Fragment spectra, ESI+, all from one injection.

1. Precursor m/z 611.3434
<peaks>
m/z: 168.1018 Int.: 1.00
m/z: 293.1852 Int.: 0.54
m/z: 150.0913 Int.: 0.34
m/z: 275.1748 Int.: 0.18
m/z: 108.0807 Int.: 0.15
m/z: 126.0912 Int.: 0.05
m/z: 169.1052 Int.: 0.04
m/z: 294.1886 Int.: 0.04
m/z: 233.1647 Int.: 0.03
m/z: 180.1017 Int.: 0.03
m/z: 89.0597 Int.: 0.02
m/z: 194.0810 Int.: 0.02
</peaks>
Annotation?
Best ion formula, uncertain: C33H47N4O7+. Class: Tetrapyrroles and derivatives. Estimated probability 0.85. Elutes at 271 s.
Peak assignments: 108.0807 C7H10N+ | 126.0912 C7H12NO+ | 150.0913 C9H12NO+ | 168.1018 C9H14NO2+ | 275.1748 C16H23N2O2+ | 293.1852 C16H25N2O3+

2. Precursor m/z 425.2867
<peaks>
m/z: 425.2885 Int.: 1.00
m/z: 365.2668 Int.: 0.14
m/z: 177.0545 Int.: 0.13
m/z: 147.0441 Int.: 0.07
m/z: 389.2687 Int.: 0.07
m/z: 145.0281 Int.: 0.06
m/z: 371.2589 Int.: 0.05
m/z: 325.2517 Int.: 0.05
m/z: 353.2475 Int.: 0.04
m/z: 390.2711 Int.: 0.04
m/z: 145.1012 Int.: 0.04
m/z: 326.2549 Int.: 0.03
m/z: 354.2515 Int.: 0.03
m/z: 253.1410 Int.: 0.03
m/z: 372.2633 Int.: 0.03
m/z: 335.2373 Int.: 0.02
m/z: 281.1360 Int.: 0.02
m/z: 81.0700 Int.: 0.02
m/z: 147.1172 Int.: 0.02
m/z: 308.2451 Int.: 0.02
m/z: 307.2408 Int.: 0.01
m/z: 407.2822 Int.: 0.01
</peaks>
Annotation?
Best ion formula, uncertain: C22H42NaO6+. Elutes at 274 s.

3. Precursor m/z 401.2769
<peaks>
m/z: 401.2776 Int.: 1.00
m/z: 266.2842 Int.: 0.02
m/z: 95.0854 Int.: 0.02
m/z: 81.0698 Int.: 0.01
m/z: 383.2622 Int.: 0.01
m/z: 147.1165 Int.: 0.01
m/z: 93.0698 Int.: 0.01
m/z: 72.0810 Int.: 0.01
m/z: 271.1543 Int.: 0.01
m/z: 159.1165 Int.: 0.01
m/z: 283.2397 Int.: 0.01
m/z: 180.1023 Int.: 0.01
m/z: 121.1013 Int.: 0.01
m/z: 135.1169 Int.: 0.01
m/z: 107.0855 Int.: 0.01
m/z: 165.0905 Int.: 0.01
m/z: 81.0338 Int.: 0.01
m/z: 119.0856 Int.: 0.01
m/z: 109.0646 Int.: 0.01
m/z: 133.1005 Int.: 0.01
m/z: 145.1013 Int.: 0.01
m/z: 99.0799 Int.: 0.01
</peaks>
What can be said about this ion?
C22H38N2NaO3+; most likely C22H38N2O3 as [M+Na]+. No structure assigned. This ion alone may not settle the call. Estimated probability 0.84. Elutes at 274 s.
Peak assignments: 72.0810 C4H10N+ | 81.0338 C5H5O+ | 81.0698 C6H9+ | 93.0698 C7H9+ | 95.0854 C7H11+ | 99.0799 C6H11O+ | 107.0855 C8H11+ | 109.0646 C7H9O+ | 119.0856 C9H11+ | 121.1013 C9H13+ | 133.1005 C10H13+ | 135.1169 C10H15+ | 145.1013 C11H13+ | 147.1165 C11H15+ | 159.1165 C12H15+ | 165.0905 C10H13O2+ | 180.1023 C10H14NO2+ | 266.2842 C18H36N+ | 271.1543 C15H22NNaO2+• | 401.2776 precursor

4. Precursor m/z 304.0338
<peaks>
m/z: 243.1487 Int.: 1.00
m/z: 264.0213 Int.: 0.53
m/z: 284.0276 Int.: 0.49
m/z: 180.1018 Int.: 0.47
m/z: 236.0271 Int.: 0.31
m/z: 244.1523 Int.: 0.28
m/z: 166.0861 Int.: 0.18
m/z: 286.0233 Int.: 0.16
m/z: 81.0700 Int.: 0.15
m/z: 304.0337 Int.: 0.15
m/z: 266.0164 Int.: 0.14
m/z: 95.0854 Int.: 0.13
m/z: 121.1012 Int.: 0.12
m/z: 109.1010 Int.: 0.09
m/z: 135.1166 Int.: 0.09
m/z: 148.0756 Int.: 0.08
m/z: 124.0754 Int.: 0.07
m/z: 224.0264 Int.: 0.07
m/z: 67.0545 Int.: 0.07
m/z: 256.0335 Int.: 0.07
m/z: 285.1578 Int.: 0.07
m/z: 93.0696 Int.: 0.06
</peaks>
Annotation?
Neutral losses: H2O to 286.0233, HF to 284.0276. Fragments with one fitting formula: 95.0854 C7H11+, 93.0696 C7H9+, 81.0700 C6H9+, 67.0545 C5H7+. Formula: undetermined. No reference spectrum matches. Elutes at 274 s.

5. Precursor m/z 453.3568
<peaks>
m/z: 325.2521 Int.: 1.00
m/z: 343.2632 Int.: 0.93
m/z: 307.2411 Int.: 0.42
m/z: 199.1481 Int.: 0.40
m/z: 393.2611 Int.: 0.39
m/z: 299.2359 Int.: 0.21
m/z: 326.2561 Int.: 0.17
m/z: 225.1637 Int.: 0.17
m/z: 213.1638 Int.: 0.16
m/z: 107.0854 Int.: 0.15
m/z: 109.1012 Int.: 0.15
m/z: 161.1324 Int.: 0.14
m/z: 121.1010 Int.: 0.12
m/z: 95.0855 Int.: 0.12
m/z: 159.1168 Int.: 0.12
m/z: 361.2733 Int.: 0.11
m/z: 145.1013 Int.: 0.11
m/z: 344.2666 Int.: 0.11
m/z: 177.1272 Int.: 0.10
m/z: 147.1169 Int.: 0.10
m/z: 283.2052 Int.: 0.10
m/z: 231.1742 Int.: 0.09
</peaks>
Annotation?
The ion is C27H49O5+. Much of the strong signal is not assigned to this ion. Elutes at 275 s.

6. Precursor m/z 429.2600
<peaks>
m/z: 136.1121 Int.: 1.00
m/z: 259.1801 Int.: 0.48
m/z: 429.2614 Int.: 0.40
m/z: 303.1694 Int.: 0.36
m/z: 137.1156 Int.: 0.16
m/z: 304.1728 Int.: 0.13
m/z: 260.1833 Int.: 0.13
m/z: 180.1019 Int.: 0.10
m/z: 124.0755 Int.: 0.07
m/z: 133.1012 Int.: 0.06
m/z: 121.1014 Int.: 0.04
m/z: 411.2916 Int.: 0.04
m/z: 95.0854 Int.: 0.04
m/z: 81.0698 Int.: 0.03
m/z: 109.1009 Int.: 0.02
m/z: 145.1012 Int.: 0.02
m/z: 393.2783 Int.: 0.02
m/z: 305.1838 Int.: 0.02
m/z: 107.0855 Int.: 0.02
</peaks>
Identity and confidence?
The ion is C24H38NaO5+. This ion alone may not settle the call. Much of the strong signal is not assigned to this ion. Elutes at 276 s.

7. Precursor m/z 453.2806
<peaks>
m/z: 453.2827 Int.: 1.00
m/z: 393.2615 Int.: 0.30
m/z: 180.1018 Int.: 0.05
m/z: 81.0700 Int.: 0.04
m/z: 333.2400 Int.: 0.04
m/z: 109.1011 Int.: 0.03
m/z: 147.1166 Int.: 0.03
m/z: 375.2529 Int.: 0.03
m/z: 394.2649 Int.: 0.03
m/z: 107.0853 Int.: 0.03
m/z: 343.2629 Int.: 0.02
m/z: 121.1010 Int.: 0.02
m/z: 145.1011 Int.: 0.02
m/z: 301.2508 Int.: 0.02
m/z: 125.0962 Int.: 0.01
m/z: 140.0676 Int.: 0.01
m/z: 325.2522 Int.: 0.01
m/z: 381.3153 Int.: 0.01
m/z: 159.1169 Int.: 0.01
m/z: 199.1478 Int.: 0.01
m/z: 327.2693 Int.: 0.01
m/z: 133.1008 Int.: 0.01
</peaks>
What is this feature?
C23H42NaO7+; most likely C23H42O7 as [M+Na]+. No structure assigned. A better scan would help confirm this. Estimated probability 0.80. Elutes at 277 s.
Peak assignments: 81.0700 C6H9+ | 107.0853 C8H11+ | 109.1011 C8H13+ | 121.1010 C9H13+ | 125.0962 C8H13O+ | 133.1008 C10H13+ | 145.1011 C11H13+ | 147.1166 C11H15+ | 159.1169 C12H15+ | 199.1478 C15H19+ | 301.2508 C19H34NaO+ | 333.2400 C19H34NaO3+ | 375.2529 C23H35O4+ | 393.2615 C21H38NaO5+ | 453.2827 precursor

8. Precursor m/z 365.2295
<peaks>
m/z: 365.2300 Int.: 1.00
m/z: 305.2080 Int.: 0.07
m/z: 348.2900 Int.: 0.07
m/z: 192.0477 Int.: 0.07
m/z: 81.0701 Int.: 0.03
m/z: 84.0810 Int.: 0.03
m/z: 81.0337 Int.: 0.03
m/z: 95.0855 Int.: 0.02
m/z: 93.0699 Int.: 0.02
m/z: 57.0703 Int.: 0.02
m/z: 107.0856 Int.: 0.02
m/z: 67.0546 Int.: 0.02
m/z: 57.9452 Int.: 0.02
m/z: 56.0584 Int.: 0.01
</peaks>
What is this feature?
Neutral losses: C2H4O2 to 305.2080. Fragments with one fitting formula: 107.0856 C8H11+, 95.0855 C7H11+, 93.0699 C7H9+, 84.0810 C5H10N+, 81.0701 C6H9+, 81.0337 C5H5O+, 67.0546 C5H7+, 57.0703 C4H9+. Formula: undetermined. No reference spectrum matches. Elutes at 279 s.

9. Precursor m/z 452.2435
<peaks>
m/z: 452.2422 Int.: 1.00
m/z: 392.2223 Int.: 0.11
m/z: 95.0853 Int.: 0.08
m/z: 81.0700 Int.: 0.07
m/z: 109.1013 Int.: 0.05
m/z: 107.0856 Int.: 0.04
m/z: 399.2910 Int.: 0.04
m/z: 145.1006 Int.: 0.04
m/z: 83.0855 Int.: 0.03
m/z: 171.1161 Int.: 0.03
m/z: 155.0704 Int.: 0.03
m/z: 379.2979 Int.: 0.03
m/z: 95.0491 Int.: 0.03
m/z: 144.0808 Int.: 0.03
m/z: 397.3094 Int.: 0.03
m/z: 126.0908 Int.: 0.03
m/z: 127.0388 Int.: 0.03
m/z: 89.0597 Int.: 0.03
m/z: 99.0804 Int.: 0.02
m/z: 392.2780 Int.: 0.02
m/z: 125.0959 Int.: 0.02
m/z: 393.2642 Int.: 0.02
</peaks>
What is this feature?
Neutral losses: C2H4O2 to 392.2223. Fragments with one fitting formula: 171.1161 C13H15+, 155.0704 C8H11O3+, 145.1006 C11H13+, 144.0808 C10H10N+, 109.1013 C8H13+, 107.0856 C8H11+, 99.0804 C6H11O+, 95.0853 C7H11+, 95.0491 C6H7O+, 89.0597 C4H9O2+, 83.0855 C6H11+, 81.0700 C6H9+. Tentative formulas, best first: C27H34NO5+, score 0.40. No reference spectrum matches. Elutes at 281 s.

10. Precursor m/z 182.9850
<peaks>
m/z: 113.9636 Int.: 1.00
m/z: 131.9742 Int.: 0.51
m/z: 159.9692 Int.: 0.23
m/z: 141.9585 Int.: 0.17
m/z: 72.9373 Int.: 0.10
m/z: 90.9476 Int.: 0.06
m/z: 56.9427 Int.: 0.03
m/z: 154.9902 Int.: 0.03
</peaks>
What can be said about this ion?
Likely inorganic or metal-containing ion. Estimated probability 0.80. Elutes at 282 s.

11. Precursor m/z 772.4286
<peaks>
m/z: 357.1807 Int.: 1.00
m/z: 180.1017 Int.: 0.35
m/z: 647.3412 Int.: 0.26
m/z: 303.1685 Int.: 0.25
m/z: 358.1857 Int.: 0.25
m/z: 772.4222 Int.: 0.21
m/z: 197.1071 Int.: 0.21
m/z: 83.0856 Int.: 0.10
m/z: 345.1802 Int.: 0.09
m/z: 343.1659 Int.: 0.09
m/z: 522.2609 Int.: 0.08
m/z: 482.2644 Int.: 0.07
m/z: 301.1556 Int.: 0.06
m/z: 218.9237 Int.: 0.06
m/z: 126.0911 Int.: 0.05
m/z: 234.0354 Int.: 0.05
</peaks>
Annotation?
Best ion formula, uncertain: C43H58N5O8+. Estimated probability 0.50. Elutes at 282 s.
Peak assignments: 83.0856 C6H11+ | 126.0911 C7H12NO+ | 180.1017 C10H14NO2+ | 197.1071 C13H13N2+ | 234.0354 C6H8N3O7+ | 301.1556 C17H21N2O3+ | 343.1659 C19H23N2O4+ | 345.1802 C19H25N2O4+ | 357.1807 C20H25N2O4+ | 482.2644 C27H36N3O5+ | 522.2609 C29H36N3O6+ | 647.3412 C36H47N4O7+ | 772.4222 precursor

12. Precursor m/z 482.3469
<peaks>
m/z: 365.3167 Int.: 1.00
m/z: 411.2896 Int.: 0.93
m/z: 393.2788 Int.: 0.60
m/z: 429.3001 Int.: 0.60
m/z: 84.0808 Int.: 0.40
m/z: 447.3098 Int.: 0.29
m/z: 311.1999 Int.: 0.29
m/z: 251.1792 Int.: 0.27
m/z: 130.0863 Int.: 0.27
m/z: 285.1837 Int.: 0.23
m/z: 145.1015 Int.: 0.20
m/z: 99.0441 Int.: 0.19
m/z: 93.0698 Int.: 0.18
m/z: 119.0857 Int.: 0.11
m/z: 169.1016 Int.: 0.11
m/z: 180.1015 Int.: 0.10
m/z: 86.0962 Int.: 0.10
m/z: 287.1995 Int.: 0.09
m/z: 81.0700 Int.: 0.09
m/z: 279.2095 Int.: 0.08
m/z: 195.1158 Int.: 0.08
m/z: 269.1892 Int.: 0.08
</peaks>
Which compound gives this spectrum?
The ion is C27H48NO6+. Class: Steroids and steroid derivatives. A better scan would help confirm this. Estimated probability 0.97. Elutes at 283 s.
Peak assignments: 81.0700 C6H9+ | 93.0698 C7H9+ | 99.0441 C5H7O2+ | 119.0857 C9H11+ | 145.1015 C11H13+ | 169.1016 C13H13+ | 180.1015 C10H14NO2+ | 195.1158 C15H15+ | 251.1792 C19H23+ | 393.2788 C27H37O2+ | 411.2896 C27H39O3+ | 429.3001 C27H41O4+ | 447.3098 C27H43O5+

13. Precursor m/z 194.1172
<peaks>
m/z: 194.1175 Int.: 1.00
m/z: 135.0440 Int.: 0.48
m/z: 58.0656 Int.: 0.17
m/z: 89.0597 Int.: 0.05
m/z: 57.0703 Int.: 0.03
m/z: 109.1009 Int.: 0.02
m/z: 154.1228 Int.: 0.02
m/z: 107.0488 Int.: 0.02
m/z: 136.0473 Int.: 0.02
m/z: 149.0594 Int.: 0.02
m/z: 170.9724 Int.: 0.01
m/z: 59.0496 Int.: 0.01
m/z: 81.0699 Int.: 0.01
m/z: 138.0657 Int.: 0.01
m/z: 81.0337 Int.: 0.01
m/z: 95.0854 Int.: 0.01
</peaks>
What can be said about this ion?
[M]+ of C11H16NO2; best candidate, uncertain: (4-carboxyphenyl)methyl-trimethylazanium, C[N+](C)(C)Cc1ccc(C(=O)O)cc1. Estimated probability 0.55. Elutes at 284 s.
Chance of each structure for C11H16NO2 [M]+: (4-carboxyphenyl)methyl-trimethylazanium, C[N+](C)(C)Cc1ccc(C(=O)O)cc1 0.55 | (3-carboxyphenyl)methyl-trimethylazanium, C[N+](C)(C)Cc1cccc(C(=O)O)c1 0.06 | none of these 0.39
Peak assignments: 57.0703 C4H9+ | 58.0656 C3H8N+ | 107.0488 C7H7O+ | 109.1009 C8H13+ | 135.0440 C8H7O2+ | 194.1175 precursor

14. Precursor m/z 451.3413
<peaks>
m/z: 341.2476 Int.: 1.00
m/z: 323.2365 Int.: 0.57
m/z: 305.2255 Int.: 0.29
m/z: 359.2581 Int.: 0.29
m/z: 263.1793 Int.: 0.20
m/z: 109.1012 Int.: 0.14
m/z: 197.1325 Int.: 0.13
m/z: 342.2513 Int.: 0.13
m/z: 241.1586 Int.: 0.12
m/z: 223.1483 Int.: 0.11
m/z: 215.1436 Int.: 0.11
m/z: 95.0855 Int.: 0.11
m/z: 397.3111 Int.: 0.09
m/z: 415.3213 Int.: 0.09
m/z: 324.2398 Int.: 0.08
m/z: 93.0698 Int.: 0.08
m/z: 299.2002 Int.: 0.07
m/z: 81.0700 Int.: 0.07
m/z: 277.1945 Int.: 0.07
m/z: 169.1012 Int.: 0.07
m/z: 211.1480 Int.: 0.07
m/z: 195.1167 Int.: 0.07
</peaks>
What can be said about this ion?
C27H47O5+; most likely C27H46O5 as [M+H]+. No structure assigned. Much of the strong signal is not assigned to this ion. Elutes at 286 s.

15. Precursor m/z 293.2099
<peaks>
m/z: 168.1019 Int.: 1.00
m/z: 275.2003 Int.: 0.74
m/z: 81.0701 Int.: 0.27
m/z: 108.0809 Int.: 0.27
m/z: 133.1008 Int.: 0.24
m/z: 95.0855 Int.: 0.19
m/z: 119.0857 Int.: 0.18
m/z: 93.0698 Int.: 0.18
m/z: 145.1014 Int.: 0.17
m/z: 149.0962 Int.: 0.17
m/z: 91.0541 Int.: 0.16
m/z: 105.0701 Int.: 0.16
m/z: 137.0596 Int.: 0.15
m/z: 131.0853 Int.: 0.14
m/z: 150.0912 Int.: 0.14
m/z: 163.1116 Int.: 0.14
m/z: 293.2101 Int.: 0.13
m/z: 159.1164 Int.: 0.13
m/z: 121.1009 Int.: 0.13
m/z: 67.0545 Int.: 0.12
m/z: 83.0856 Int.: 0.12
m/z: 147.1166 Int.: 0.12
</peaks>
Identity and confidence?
The ion is C18H29O3+. Estimated probability 1.00. Elutes at 286 s.
Peak assignments: 67.0545 C5H7+ | 81.0701 C6H9+ | 83.0856 C6H11+ | 91.0541 C7H7+ | 93.0698 C7H9+ | 95.0855 C7H11+ | 105.0701 C8H9+ | 119.0857 C9H11+ | 121.1009 C9H13+ | 131.0853 C10H11+ | 133.1008 C10H13+ | 137.0596 C8H9O2+ | 145.1014 C11H13+ | 147.1166 C11H15+ | 149.0962 C10H13O+ | 159.1164 C12H15+ | 163.1116 C11H15O+ | 275.2003 C18H27O2+ | 293.2101 precursor

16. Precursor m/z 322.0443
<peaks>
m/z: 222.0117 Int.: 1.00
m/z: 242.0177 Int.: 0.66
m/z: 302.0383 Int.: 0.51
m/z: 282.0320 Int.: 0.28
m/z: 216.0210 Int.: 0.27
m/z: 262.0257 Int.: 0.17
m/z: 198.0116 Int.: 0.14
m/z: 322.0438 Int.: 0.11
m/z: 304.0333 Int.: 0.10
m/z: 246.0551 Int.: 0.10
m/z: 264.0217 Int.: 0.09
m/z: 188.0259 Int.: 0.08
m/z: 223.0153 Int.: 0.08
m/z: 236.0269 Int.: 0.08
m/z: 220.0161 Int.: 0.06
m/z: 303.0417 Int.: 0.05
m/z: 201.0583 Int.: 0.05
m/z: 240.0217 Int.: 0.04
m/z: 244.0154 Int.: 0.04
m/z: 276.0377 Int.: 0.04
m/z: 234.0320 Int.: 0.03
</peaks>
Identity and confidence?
Best ion formula, uncertain: C16H11ClF2NO2+. Estimated probability 0.62. Elutes at 287 s.
Peak assignments: 188.0259 C11H7ClN+ | 198.0116 C9H6ClFNO+ | 216.0210 C12H7ClNO+ | 220.0161 C11H7ClNO2+ | 222.0117 C11H6ClFNO+ | 244.0154 C13H7ClNO2+ | 264.0217 C13H8ClFNO2+ | 302.0383 C16H10ClFNO2+ | 304.0333 C16H9ClF2NO+ | 322.0438 precursor

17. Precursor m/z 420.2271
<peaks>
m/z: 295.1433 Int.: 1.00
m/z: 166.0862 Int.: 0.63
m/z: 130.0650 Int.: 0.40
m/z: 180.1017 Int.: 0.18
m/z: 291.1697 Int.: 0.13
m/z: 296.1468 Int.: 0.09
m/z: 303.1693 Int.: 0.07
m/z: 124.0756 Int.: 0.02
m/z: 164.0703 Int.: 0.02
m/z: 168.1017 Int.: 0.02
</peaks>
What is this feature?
Best ion formula, uncertain: C25H30N3O3+. Estimated probability 0.61. Elutes at 288 s.
Peak assignments: 130.0650 C9H8N+ | 166.0862 C9H12NO2+ | 180.1017 C10H14NO2+ | 291.1697 C16H23N2O3+ | 295.1433 C18H19N2O2+ | 303.1693 C17H23N2O3+

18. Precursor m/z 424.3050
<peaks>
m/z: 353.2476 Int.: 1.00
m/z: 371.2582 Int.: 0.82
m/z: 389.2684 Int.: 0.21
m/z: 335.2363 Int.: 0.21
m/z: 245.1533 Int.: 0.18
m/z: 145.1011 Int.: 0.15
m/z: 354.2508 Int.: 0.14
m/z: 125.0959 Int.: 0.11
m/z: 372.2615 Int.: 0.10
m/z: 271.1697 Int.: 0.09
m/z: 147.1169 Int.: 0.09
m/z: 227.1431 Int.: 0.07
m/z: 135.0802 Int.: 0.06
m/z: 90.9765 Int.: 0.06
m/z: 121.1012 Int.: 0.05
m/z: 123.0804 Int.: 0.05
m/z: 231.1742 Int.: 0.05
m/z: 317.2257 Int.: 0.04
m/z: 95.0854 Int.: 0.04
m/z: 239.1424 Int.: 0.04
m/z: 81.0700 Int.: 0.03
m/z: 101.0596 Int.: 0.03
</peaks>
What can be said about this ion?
Likely CC(CCC(=O)O)C1CCC2C3C(=O)C(O)C4CC(O)CCC4(C)C3CCC12C or a close isomer (C24H38O5, [M+NH4]+). Class: Steroids and steroid derivatives. Estimated probability 0.71. Elutes at 288 s.
Chance of each structure for C24H38O5 [M+NH4]+: CC(CCC(=O)O)C1CCC2C3C(=O)C(O)C4CC(O)CCC4(C)C3CCC12C 0.11 | none of these 0.89
Peak assignments: 121.1012 C9H13+ | 123.0804 C8H11O+ | 125.0959 C8H13O+ | 135.0802 C9H11O+ | 145.1011 C11H13+ | 147.1169 C11H15+ | 227.1431 C16H19O+ | 231.1742 C16H23O+ | 335.2363 C24H31O+ | 353.2476 C24H33O2+ | 371.2582 C24H35O3+ | 389.2684 C24H37O4+

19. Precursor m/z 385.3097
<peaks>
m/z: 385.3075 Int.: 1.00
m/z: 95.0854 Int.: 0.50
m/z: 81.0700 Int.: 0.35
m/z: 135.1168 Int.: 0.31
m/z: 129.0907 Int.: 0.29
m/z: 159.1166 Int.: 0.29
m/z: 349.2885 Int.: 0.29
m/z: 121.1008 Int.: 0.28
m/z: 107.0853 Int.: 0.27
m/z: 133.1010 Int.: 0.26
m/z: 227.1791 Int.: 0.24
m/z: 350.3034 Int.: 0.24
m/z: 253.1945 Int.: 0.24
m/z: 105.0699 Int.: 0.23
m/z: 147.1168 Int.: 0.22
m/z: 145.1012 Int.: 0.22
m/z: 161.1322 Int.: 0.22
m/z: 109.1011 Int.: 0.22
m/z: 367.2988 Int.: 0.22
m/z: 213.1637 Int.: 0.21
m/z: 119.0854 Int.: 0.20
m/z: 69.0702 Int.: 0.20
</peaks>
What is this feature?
Neutral losses: H2O to 367.2988, 2 H2O to 349.2885. Fragments with one fitting formula: 161.1322 C12H17+, 159.1166 C12H15+, 147.1168 C11H15+, 145.1012 C11H13+, 135.1168 C10H15+, 133.1010 C10H13+, 121.1008 C9H13+, 119.0854 C9H11+, 109.1011 C8H13+, 107.0853 C8H11+, 105.0699 C8H9+, 95.0854 C7H11+, 81.0700 C6H9+, 69.0702 C5H9+. Formula: undetermined. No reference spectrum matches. Elutes at 290 s.

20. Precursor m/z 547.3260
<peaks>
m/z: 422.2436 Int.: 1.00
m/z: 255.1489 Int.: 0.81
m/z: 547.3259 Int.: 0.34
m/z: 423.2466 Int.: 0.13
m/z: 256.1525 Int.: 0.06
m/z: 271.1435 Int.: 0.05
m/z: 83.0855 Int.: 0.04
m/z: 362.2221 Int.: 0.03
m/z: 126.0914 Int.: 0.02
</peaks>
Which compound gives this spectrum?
C32H43N4O4+; most likely C32H42N4O4 as [M+H]+. No structure assigned. Class: Tetrapyrroles and derivatives. Estimated probability 0.80. Elutes at 291 s.
Peak assignments: 255.1489 C16H19N2O+ | 271.1435 C16H19N2O2+ | 422.2436 C25H32N3O3+ | 547.3259 precursor

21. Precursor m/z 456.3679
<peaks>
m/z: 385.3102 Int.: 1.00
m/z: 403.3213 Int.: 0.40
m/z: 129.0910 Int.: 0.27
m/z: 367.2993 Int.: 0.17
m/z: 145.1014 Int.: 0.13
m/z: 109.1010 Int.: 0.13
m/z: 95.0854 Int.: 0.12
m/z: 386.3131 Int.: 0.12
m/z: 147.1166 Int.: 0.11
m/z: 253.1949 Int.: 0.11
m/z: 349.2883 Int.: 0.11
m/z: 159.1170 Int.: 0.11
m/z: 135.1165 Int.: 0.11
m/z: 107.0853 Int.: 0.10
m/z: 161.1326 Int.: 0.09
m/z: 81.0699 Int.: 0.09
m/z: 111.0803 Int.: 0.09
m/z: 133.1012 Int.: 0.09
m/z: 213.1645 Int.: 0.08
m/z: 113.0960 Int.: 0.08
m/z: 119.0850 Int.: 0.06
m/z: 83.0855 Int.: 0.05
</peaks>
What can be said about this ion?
Tentatively CC(O)C(O)CCC(C)C1CCC2C3C(O)CC4CC(O)CCC4(C)C3CC(O)C12C or a related isomer (C26H46O5, [M+NH4]+). Class: Steroids and steroid derivatives. Estimated probability 0.52. Elutes at 291 s.
Chance of each structure for C26H46O5 [M+NH4]+: CC(O)C(O)CCC(C)C1CCC2C3C(O)CC4CC(O)CCC4(C)C3CC(O)C12C 0.22 | CC(CCC(O)CCO)C1CCC2C3C(O)CC4CC(O)CCC4(C)C3CC(O)C12C 0.13 | none of these 0.65
Peak assignments: 81.0699 C6H9+ | 83.0855 C6H11+ | 95.0854 C7H11+ | 107.0853 C8H11+ | 109.1010 C8H13+ | 111.0803 C7H11O+ | 113.0960 C7H13O+ | 119.0850 C9H11+ | 129.0910 C7H13O2+ | 133.1012 C10H13+ | 135.1165 C10H15+ | 145.1014 C11H13+ | 147.1166 C11H15+ | 159.1170 C12H15+ | 161.1326 C12H17+ | 213.1645 C16H21+ | 367.2993 C26H39O+ | 385.3102 C26H41O2+ | 403.3213 C26H43O3+

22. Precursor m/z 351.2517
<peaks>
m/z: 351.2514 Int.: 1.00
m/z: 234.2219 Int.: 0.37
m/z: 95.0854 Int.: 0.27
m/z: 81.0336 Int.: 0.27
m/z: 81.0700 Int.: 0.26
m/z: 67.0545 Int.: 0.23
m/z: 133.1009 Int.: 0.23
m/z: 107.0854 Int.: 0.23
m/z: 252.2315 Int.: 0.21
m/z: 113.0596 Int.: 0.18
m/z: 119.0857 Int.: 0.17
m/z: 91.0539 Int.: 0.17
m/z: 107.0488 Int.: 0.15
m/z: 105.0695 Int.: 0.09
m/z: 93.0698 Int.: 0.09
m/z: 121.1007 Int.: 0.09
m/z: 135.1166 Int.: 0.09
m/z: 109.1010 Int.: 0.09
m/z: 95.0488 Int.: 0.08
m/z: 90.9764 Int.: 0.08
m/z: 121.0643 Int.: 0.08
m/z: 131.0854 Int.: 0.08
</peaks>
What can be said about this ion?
Fragments with one fitting formula: 135.1166 C10H15+, 133.1009 C10H13+, 131.0854 C10H11+, 121.1007 C9H13+, 119.0857 C9H11+, 113.0596 C6H9O2+, 109.1010 C8H13+, 107.0854 C8H11+, 105.0695 C8H9+, 95.0854 C7H11+, 93.0698 C7H9+, 91.0539 C7H7+, 81.0700 C6H9+, 81.0336 C5H5O+, 67.0545 C5H7+. Formula: undetermined. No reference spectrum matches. Elutes at 292 s.

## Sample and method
Sample origin: Homo sapiens
Mass spectrometer: Q Exactive
Study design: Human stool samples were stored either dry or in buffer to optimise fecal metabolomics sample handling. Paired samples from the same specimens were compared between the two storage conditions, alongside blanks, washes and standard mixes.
This injection: treatment: stored dry (no buffer); material: stool; method: C18 RP UHPLC positive, Q Exactive
Project: Neurogerm Core buffer-stored samples.
Accession: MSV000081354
